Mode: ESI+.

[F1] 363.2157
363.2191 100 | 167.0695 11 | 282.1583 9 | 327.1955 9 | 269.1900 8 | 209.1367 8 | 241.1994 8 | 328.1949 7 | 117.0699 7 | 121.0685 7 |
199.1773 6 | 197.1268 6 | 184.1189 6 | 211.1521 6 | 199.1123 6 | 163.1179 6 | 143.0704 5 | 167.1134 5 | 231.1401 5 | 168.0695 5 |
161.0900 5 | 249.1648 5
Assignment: Best ion formula, uncertain: C21H31O5+. RT 228 s.

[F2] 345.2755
345.2739 100 = C18H37N2O4+ (precursor) | 228.1581 47 = C12H22NO3+ loss of C6H15NO | 327.2653 44 = C18H35N2O3+ loss of H2O | 100.1120 22 = C6H14N+ | 200.1637 5 = C11H22NO2+ loss of C7H15NO2 | 118.1211 5 | 229.1617 5 | 293.2050 4 | 328.2679 4 | 210.1503 3 |
183.1427 2 | 199.1652 2 | 329.2672 2 | 247.0820 2 | 253.1960 1 | 343.1433 1 | 226.9505 1 | 186.1509 1 | 311.2324 1 | 255.0954 1 |
164.1175 1 | 309.1726 1
Assignment: Ion C18H37N2O4+, likely [M+H]+ of C18H36N2O4; structure open. A better scan would help confirm this. Confidence 0.92. RT 232 s.
Ranked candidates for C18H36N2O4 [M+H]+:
  0.09 CCCCN(CCO)C(=O)CCCCC(=O)N(CCO)CCCC (in silico)
  0.04 bis[2-(diethylamino)ethyl] hexanedioate, CCN(CC)CCOC(=O)CCCCC(=O)OCCN(CC)CC
  0.87 something else

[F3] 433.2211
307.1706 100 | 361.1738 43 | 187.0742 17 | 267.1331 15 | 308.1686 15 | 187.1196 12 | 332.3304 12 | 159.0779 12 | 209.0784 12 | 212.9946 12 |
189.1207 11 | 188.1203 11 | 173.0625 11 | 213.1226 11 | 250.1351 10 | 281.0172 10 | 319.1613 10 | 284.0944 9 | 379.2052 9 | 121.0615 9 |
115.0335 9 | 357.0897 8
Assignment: Best ion formula, uncertain: C24H33O7+. A better scan would help confirm this. Some main peaks are unassigned, so the spectrum may be mixed. RT 225 s.

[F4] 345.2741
345.2734 100 = C18H37N2O4+ (precursor) | 228.1597 38 = C12H22NO3+ loss of C6H15NO | 100.1133 27 | 327.2645 22 = C18H35N2O3+ loss of H2O | 200.1665 4 | 329.1796 4 | 97.0254 3 | 110.0580 3 | 210.1375 3 | 95.0924 3 |
311.1843 3 | 291.0282 3 | 308.9149 3 | 229.1547 3 = C11H21N2O3+ loss of C7H16O | 280.0504 3 | 199.0525 2 | 118.1218 2 = C6H16NO+ | 328.2707 2 | 284.0896 2 | 311.2195 2 |
129.0542 2 = C6H9O3+ | 247.0463 2
Assignment: Best ion formula, uncertain: C18H37N2O4+. A better scan would help confirm this. Confidence 0.79. RT 229 s.
Ranked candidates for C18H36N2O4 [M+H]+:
  0.10 N,N'-bis[(2S)-1-hydroxy-4-methylpentan-2-yl]hexanediamide, CC(C)CC(CO)NC(=O)CCCCC(=O)NC(CO)CC(C)C
  0.08 2-(6-aminohexylamino)dodecanedioic acid, NCCCCCCNC(CCCCCCCCCC(=O)O)C(=O)O
  0.04 bis[2-(diethylamino)ethyl] hexanedioate, CCN(CC)CCOC(=O)CCCCC(=O)OCCN(CC)CC
  0.78 something else

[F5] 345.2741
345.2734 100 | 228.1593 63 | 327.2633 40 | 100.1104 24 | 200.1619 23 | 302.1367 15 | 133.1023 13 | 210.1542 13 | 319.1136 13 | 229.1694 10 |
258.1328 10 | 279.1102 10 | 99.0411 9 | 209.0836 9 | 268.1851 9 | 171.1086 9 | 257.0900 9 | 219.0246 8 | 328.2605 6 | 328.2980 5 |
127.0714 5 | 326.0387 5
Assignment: Best ion formula, uncertain: C18H37N2O4+. RT 229 s.

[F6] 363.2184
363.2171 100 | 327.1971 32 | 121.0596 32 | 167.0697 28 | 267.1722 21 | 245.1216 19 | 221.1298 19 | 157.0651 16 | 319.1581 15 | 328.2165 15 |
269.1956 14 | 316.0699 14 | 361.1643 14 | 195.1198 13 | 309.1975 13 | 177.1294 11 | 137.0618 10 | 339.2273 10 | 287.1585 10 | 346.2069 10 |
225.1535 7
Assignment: Ion formula C21H31O5+; adduct and structure open. A better scan would help confirm this. RT 227 s.

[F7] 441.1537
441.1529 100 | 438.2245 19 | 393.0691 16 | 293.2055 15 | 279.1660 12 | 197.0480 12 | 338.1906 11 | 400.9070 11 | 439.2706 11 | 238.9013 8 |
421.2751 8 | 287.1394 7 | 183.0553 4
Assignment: Best ion formula, uncertain: C22H26NaO8+. A better scan would help confirm this. Some main peaks are unassigned, so the spectrum may be mixed. RT 227 s.

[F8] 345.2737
345.2740 100 = C18H37N2O4+ (precursor) | 228.1587 60 = C12H22NO3+ loss of C6H15NO | 327.2641 38 = C18H35N2O3+ loss of H2O | 100.1120 27 = C6H14N+ | 200.1622 12 | 328.2646 11 | 229.1601 11 | 311.2246 3 | 201.1686 3 | 115.0735 2 |
201.0647 2 | 311.1534 2 | 310.2039 2 | 118.1194 2 | 309.2093 2 | 210.1487 2 | 139.0734 2 | 151.1101 2 | 184.1637 2 | 154.0825 1 |
228.9414 1 | 186.1406 1
Assignment: Best ion formula, uncertain: C18H37N2O4+. A better scan would help confirm this. Confidence 0.79. RT 230 s.
Ranked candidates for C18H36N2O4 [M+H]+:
  0.10 N,N'-bis[(2S)-1-hydroxy-4-methylpentan-2-yl]hexanediamide, CC(C)CC(CO)NC(=O)CCCCC(=O)NC(CO)CC(C)C
  0.08 2-(6-aminohexylamino)dodecanedioic acid, NCCCCCCNC(CCCCCCCCCC(=O)O)C(=O)O
  0.04 bis[2-(diethylamino)ethyl] hexanedioate, CCN(CC)CCOC(=O)CCCCC(=O)OCCN(CC)CC
  0.78 something else

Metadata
Organism: Homo sapiens
Acquired on: maXis
Study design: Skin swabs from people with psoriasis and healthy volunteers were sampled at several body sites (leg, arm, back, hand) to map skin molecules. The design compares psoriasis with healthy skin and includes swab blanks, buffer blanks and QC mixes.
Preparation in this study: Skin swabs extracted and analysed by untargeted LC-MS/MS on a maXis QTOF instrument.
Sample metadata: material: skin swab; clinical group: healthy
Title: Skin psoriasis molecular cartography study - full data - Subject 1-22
